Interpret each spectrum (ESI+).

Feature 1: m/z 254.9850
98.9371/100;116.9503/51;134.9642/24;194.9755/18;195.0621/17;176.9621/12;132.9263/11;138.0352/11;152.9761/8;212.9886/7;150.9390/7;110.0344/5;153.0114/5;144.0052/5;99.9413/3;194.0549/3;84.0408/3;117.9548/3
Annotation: Likely inorganic or metal-containing ion. Confidence 0.80. Retention time: 119 s.

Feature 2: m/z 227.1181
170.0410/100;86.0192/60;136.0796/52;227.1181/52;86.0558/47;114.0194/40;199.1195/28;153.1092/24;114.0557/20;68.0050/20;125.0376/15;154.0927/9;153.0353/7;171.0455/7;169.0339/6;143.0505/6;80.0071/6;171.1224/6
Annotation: Formula: undetermined. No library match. Retention time: 98 s.

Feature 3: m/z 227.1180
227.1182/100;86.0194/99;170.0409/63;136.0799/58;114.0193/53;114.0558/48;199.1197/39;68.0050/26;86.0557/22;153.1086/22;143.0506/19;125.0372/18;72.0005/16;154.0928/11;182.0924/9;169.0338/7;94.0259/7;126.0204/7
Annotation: Formula: undetermined. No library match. Retention time: 102 s.

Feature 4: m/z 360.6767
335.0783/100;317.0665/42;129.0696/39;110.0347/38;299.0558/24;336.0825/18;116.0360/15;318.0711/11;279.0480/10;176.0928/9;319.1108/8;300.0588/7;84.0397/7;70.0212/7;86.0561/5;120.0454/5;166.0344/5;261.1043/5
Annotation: Small ions: 129.0696 C10H9+, 110.0347 C4H4N3O+. Formula: undetermined. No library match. Retention time: 84 s.

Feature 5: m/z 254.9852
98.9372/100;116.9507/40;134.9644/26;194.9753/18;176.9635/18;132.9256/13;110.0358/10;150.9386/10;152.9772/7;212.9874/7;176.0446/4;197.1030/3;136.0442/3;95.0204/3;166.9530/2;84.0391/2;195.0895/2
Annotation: Likely inorganic or metal-containing ion. Confidence 0.80. Retention time: 102 s.

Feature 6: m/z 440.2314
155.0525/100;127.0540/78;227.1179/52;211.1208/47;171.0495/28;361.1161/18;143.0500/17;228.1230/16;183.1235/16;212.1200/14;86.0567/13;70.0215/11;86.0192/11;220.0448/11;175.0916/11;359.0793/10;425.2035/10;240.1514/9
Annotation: Small ions: 127.0540 C10H7+. Formula: undetermined. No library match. Retention time: 101 s.

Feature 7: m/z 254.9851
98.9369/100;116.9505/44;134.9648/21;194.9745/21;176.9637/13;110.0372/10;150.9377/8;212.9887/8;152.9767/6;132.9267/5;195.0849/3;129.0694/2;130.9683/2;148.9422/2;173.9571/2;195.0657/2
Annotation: Likely inorganic or metal-containing ion. Confidence 0.80. Retention time: 103 s.

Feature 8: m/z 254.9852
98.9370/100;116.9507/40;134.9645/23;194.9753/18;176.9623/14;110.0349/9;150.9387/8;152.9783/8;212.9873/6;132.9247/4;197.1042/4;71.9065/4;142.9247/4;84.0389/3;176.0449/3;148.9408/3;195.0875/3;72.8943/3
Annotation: Likely inorganic or metal-containing ion. Confidence 0.80. Retention time: 100 s.

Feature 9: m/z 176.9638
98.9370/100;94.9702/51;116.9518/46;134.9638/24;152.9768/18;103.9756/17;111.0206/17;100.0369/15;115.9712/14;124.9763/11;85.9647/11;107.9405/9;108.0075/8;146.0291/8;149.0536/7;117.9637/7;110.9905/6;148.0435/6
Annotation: Likely inorganic or metal-containing ion. Confidence 0.80. Retention time: 117 s.

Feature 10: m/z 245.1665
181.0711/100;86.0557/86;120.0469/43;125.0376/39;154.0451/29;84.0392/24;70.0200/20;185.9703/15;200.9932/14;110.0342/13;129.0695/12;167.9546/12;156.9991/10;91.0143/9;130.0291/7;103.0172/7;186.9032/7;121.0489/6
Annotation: Formula: undetermined. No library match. Retention time: 79 s.

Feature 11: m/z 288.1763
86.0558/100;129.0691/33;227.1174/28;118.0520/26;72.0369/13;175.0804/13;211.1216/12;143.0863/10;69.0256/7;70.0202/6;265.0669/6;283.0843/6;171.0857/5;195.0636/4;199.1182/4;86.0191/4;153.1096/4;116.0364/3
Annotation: Small ions: 143.0863 C11H11+, 129.0691 C10H9+. Formula: undetermined. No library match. Retention time: 110 s.

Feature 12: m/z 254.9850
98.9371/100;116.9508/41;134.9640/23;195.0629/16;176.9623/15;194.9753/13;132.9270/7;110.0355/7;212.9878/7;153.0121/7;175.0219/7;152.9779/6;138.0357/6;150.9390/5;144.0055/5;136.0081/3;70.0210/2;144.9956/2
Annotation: Likely inorganic or metal-containing ion. Confidence 0.80. Retention time: 116 s.

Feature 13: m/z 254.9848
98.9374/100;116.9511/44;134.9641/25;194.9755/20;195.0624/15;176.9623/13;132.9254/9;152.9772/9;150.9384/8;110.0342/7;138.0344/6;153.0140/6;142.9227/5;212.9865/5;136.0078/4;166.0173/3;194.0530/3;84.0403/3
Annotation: Likely inorganic or metal-containing ion. Confidence 0.80. Retention time: 114 s.

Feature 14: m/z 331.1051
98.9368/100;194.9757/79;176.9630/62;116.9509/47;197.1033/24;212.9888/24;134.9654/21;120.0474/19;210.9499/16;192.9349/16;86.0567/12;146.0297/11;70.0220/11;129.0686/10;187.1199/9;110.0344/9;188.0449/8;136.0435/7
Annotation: Small ions: 110.0344 C4H4N3O+. Formula: undetermined. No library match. Retention time: 94 s.

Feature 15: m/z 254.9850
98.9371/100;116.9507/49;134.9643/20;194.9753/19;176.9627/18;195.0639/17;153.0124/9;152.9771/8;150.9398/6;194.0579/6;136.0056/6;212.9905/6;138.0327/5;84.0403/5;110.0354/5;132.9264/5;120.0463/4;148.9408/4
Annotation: Likely inorganic or metal-containing ion. Confidence 0.80. Retention time: 120 s.

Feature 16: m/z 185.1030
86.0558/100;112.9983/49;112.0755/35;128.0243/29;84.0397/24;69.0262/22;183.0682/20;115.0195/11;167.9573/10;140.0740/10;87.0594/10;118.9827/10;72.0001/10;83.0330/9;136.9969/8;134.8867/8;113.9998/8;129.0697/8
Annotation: Formula: undetermined. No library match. Retention time: 112 s.

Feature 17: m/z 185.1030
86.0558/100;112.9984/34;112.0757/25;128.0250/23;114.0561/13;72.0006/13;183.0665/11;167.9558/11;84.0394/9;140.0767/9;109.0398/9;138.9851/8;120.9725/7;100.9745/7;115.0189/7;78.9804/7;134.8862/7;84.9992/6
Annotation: Small ions: 112.0757 C6H10NO+, 109.0398 C5H5N2O+. Formula: undetermined. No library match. Retention time: 114 s.

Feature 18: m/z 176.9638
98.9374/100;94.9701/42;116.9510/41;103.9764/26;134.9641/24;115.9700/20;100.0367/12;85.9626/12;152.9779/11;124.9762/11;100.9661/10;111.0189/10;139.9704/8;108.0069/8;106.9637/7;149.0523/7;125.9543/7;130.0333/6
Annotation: Likely inorganic or metal-containing ion. Confidence 0.80. Retention time: 122 s.

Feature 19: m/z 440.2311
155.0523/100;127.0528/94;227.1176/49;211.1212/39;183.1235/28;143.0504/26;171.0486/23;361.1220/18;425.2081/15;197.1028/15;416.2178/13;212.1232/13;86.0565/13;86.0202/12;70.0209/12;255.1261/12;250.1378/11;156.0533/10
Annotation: Formula: undetermined. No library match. Retention time: 100 s.

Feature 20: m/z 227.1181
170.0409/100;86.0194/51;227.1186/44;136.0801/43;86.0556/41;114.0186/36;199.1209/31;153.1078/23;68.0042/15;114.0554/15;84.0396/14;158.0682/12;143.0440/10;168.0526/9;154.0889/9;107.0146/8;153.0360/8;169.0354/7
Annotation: Formula: undetermined. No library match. Retention time: 91 s.

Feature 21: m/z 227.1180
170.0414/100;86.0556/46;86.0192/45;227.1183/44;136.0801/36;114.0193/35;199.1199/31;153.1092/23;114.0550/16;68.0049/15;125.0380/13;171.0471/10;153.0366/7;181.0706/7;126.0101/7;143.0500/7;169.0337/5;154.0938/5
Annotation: Formula: undetermined. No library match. Retention time: 96 s.

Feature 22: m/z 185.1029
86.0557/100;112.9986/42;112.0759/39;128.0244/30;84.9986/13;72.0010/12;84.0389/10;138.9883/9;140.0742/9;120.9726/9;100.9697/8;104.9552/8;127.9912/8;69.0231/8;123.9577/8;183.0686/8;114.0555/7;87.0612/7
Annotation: Small ions: 114.0555 C5H8NO2+, 112.0759 C6H10NO+. Formula: undetermined. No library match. Retention time: 115 s.

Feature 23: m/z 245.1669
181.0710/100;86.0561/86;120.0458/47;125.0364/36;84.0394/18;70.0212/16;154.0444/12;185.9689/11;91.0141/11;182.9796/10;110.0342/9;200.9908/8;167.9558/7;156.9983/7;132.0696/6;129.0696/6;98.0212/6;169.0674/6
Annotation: Formula: undetermined. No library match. Retention time: 83 s.

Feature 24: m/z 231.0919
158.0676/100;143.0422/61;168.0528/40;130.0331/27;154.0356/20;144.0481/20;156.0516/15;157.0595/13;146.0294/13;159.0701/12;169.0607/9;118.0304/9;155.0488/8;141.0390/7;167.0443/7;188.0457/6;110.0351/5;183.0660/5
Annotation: Formula: undetermined. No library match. Retention time: 86 s.

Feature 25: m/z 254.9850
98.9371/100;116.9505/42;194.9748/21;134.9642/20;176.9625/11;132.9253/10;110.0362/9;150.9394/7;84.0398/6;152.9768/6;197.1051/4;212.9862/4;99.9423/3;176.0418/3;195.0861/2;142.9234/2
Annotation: Likely inorganic or metal-containing ion. Confidence 0.80. Retention time: 98 s.

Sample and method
Organism: Paenibacillus
Mass spectrometer: impact HD
Medium: BHI
Time: 96 h
Material: bacterial culture extract
Treatment: coffee extract
Project: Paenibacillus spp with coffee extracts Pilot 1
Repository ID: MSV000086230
